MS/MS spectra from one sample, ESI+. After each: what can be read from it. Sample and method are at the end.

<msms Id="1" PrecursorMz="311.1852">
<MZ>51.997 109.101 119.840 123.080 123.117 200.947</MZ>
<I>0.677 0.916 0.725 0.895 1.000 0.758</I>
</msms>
Tentative composition C17H27O5+. This scan alone may not settle the call. The spectrum may be mixed. RT 32 s. Collision energy 30.
Peak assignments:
- 109.101 C8H13+
- 123.080 C8H11O+
- 123.117 C9H15+

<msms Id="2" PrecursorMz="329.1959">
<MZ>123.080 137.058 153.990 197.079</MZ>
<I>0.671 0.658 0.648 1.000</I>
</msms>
Tentative composition C17H29O6+. This ion alone may not settle the call. The spectrum may be mixed. RT 31 s. Collision energy 30.

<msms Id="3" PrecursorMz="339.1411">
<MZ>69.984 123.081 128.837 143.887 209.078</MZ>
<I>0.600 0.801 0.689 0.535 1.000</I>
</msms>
The ion is C15H24NaO7+. This ion alone may not settle the call. The spectrum may be mixed. RT 32 s. Collision energy 30.

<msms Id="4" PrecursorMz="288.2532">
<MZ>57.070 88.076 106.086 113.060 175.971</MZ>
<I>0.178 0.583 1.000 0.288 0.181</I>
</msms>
Likely formula C16H33NO3 ([M+H]+, ion C16H34NO3+). The spectrum may be mixed. RT 32 s. Collision energy 30.
Peak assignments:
- 57.070 C4H9+
- 88.076 C4H10NO+
- 106.086 C4H12NO2+
- 113.060 C6H9O2+
Possible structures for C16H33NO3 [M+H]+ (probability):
- Lauryl diethanolamide, CCCCCCCCCCCC(=O)N(CCO)CCO 32%
- none of these 68%

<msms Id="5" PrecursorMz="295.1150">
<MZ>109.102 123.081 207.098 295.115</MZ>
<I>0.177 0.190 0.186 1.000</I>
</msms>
Likely formula C13H20O6 ([M+Na]+, ion C13H20NaO6+). This ion alone may not settle the call. The spectrum may be mixed. RT 32 s. Collision energy 30.
Peak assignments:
- 109.102 C8H13+
- 123.081 C8H11O+
- 207.098 C10H16NaO3+ (loss of C3H4O3)
- 295.115 precursor

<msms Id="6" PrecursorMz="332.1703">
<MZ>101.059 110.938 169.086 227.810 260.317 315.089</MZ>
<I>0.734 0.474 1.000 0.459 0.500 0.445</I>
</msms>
Tentative composition C15H26NO7+. This scan alone may not settle the call. Some main peaks are unassigned, so the spectrum may be mixed. The spectrum may be mixed. RT 31 s. Collision energy 30.

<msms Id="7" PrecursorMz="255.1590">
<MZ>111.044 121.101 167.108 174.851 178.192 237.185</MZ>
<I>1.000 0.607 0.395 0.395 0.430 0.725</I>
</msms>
Tentative composition C14H23O4+. This scan alone may not settle the call. The spectrum may be mixed. RT 32 s. Collision energy 30.

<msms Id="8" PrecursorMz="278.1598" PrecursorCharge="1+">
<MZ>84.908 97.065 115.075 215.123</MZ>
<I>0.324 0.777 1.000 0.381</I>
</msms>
Tentative composition C12H24NO6+. RT 31 s. Collision energy 30.
Peak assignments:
- 97.065 C6H9O+
- 115.075 C6H11O2+

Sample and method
Organism: Caenorhabditis elegans
Mass spectrometer: Thermo Orbitrap ID-X Tribrid
Sample: medium: NGM plates with OP50, 51 mM NaCl; genotype: osm-8(dr170) ptr-23(dr180) double mutant; method: positive mode lipidomics, C18; time: day 1 adult; material: whole worms (day 1 adults); chromatography: Reversed phase; Thermo Accucore Vanquish C18+ UHPLC (100 x 2.1mm, 1.5um)
Dataset: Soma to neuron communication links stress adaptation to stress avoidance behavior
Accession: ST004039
